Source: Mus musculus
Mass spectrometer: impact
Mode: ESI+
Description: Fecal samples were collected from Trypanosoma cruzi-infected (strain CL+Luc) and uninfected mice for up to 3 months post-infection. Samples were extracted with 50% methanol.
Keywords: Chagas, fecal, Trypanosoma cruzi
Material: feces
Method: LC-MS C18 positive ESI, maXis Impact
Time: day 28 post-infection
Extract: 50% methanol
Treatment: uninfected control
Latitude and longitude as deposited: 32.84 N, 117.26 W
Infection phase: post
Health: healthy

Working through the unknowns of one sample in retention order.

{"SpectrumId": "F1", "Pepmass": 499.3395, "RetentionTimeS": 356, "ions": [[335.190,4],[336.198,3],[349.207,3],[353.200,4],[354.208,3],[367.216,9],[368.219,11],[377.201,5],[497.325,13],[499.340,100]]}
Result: Best ion formula, uncertain: C29H48NaO5+. This scan alone may not settle the call.

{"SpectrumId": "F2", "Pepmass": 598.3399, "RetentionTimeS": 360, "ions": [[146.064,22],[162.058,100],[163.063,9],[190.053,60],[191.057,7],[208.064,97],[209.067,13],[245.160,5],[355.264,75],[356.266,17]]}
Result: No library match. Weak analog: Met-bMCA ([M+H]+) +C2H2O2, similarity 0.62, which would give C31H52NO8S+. Formula candidates: C31H52NO8S+, score 0.13.

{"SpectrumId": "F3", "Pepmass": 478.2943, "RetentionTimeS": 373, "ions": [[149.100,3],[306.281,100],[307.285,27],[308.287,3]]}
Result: Tentatively GP-NAE 18:2, CCCCCC=CCC=CCCCCCCCC(=O)NCCOP(=O)(O)OCC(O)CO or a related isomer (C23H44NO7P, [M+H]+).
Possible structures for C23H44NO7P [M+H]+ (probability): GP-NAE 18:2, CCCCCC=CCC=CCCCCCCCC(=O)NCCOP(=O)(O)OCC(O)CO (0.56); CCCCCC=CCC=CCCCCCCCC(=O)C(CN)OP(=O)(O)OCC(O)CO (0.04); none of these (0.40)
Peaks: 306.281 = C20H36NO+

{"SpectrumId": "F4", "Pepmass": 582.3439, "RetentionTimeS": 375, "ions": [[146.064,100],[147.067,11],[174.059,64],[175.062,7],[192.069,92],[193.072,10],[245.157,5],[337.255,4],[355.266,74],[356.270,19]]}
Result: Composition C34H48NO7+; not identified further. This scan alone may not settle the call. Much of the strong signal is not assigned to this ion.

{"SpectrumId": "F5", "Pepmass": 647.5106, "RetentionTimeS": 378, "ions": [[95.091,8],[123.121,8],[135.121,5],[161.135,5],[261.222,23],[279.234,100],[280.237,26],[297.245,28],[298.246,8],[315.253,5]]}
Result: Best ion formula, uncertain: C36H71O9+.
Peaks: 315.253 = C18H35O4+; 297.245 = C18H33O3+; 279.234 = C18H31O2+; 261.222 = C18H29O+

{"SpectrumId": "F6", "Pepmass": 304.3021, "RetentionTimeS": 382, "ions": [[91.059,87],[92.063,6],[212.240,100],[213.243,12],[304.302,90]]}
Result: [M]+ of C21H38N; probably Benzododecinium, CCCCCCCCCCCC[N+](C)(C)Cc1ccccc1 or a near isomer. This scan alone may not settle the call.
Possible structures for C21H38N [M]+ (probability): Benzododecinium, CCCCCCCCCCCC[N+](C)(C)Cc1ccccc1 (0.88); none of these (0.12)
Peaks: 304.302 = C21H38N+ (precursor); 212.240 = C14H30N+ (C7H8 lost)

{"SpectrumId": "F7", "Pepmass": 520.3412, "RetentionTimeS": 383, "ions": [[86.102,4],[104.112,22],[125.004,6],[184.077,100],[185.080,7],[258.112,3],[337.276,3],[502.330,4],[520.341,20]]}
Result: Ion C26H51NO7P+, likely [M+H]+ of C26H50NO7P; structure open.
Peaks: 520.341 = C26H51NO7P+ (precursor); 184.077 = C12H10NO+

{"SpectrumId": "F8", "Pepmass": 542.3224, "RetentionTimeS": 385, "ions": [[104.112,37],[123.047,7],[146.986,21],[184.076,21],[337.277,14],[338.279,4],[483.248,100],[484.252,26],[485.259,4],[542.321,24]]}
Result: Ion C26H50NNaO7P+, likely [M+Na]+ of C26H50NO7P; structure open.
Peaks: 542.321 = C26H50NNaO7P+ (precursor); 483.248 = C23H41NaO7P+ (C3H9N lost); 337.277 = C21H37O3+; 184.076 = C12H10NO+; 146.986 = C4H4O4P+

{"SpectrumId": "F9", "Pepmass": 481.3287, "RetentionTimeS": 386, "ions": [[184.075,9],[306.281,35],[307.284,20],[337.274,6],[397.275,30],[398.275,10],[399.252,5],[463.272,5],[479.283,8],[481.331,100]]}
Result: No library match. No formula scored well.

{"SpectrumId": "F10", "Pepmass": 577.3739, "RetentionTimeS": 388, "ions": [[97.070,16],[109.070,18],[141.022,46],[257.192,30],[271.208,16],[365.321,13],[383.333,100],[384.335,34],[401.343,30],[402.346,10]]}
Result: Ion C33H53O8+, likely [M+H]+ of C33H52O8; structure open. Class: Steroids and steroid derivatives.
Peaks: 401.343 = C27H45O2+; 383.333 = C27H43O+; 365.321 = C27H41+; 271.208 = C19H27O+; 257.192 = C18H25O+

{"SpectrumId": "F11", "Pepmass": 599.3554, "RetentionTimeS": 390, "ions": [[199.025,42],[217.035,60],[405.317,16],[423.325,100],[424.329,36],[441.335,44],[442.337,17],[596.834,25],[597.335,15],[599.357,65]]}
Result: Ion C33H52NaO8+, likely [M+Na]+ of C33H52O8; structure open. Another ion of the same compound would help confirm this.
Peaks: 599.357 = C33H52NaO8+ (precursor); 423.325 = C27H44NaO2+; 199.025 = C8H7O6+

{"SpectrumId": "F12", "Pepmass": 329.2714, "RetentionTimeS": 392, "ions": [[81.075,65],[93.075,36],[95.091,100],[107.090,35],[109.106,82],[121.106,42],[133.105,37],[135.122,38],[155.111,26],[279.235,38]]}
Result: Composition C19H37O4+; not identified further. Much of the strong signal is not assigned to this ion.

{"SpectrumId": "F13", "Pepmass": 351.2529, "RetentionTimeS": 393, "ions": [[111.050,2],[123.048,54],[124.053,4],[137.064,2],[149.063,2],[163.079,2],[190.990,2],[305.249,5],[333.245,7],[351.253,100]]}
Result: Composition C19H36NaO4+; not identified further. Another ion of the same compound would help confirm this.

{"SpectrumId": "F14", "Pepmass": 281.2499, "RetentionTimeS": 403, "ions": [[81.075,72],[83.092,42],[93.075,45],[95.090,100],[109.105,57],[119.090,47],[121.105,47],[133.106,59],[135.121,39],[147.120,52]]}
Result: Composition C18H33O2+; not identified further. Much of the strong signal is not assigned to this ion.

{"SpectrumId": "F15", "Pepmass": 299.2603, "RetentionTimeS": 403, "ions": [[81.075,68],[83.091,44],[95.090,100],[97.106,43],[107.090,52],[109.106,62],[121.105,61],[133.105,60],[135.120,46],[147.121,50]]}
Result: Composition C18H35O3+; not identified further. This scan alone may not settle the call. Much of the strong signal is not assigned to this ion.

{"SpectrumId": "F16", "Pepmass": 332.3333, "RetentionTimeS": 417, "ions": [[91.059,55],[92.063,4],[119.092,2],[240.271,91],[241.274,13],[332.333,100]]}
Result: [M]+ of C23H42N; probably Benzyl-dimethyl-tetradecylammonium, CCCCCCCCCCCCCC[N+](C)(C)Cc1ccccc1 or a near isomer. This scan alone may not settle the call.
Possible structures for C23H42N [M]+ (probability): Benzyl-dimethyl-tetradecylammonium, CCCCCCCCCCCCCC[N+](C)(C)Cc1ccccc1 (0.81); none of these (0.19)
Peaks: 332.333 = C23H42N+ (precursor); 240.271 = C16H34N+ (C7H8 lost)

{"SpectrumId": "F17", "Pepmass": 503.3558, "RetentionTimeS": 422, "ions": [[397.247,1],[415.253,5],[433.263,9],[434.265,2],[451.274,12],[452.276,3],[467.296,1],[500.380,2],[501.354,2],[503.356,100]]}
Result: Best ion formula, uncertain: C25H52NaO8+. Another ion of the same compound would help confirm this.

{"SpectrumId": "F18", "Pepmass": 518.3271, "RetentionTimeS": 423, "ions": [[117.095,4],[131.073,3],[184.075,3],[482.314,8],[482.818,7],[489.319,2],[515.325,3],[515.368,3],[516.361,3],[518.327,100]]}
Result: Best ion formula, uncertain: C26H49NO7P+. This scan alone may not settle the call.

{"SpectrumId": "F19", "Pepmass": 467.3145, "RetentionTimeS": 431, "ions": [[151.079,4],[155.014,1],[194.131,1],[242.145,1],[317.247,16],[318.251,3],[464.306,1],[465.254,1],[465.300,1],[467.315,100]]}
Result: Best ion formula, uncertain: C28H44NaO4+. This scan alone may not settle the call.

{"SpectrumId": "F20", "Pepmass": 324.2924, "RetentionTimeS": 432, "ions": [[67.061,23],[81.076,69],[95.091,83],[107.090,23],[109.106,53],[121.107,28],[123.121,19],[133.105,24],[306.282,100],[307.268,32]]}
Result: Composition C20H38NO2+; not identified further. This scan alone may not settle the call. Much of the strong signal is not assigned to this ion.

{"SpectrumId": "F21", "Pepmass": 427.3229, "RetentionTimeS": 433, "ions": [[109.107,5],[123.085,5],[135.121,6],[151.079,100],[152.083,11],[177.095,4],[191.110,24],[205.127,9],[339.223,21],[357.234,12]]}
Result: Ion C28H43O3+, likely [M+H]+ of C28H42O3; structure open. Much of the strong signal is not assigned to this ion.

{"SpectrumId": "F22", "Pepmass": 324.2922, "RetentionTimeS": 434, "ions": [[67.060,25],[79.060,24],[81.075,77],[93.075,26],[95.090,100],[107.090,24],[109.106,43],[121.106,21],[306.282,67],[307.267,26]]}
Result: Composition C20H38NO2+; not identified further. This scan alone may not settle the call. Much of the strong signal is not assigned to this ion.

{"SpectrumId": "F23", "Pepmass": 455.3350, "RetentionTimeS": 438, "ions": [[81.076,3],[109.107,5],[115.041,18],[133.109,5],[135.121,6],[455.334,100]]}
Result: Best ion formula, uncertain: C24H48NaO6+. This scan alone may not settle the call.

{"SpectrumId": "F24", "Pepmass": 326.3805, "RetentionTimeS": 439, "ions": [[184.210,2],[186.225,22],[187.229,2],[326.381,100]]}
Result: Composition C22H48N+; not identified further. This scan alone may not settle the call.

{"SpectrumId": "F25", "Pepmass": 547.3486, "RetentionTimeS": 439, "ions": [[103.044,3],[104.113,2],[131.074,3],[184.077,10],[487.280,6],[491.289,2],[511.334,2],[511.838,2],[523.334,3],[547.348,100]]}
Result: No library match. No formula scored well. Losses from the precursor: C4H8 to 491.289.

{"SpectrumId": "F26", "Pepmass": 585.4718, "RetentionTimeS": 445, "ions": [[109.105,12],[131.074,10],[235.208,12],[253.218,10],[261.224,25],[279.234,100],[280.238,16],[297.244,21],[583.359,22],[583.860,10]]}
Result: Best ion formula, uncertain: C34H65O7+.
Peaks: 297.244 = C18H33O3+; 279.234 = C18H31O2+; 261.224 = C18H29O+; 253.218 = C16H29O2+; 235.208 = C16H27O+

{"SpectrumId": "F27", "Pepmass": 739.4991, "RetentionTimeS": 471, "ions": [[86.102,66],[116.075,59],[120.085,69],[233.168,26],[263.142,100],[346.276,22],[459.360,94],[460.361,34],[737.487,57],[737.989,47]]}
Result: Ion C42H67N4O7+, likely [M+H]+ of C42H66N4O7; structure open. This scan alone may not settle the call.
Peaks: 346.276 = C22H36NO2+; 263.142 = C14H19N2O3+; 233.168 = C14H21N2O+

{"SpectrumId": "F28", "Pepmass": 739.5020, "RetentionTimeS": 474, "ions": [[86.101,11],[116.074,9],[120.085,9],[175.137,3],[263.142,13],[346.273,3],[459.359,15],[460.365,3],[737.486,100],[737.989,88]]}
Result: Composition C42H67N4O7+; not identified further. This scan alone may not settle the call.

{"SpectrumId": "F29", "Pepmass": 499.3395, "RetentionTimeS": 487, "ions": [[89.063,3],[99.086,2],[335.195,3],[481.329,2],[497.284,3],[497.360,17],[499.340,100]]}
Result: Best ion formula, uncertain: C29H48NaO5+.

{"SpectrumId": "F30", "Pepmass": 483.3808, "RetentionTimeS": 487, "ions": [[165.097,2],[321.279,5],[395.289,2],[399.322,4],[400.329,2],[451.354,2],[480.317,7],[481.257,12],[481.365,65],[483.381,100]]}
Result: Best ion formula, uncertain: C30H52NaO3+. This scan alone may not settle the call.
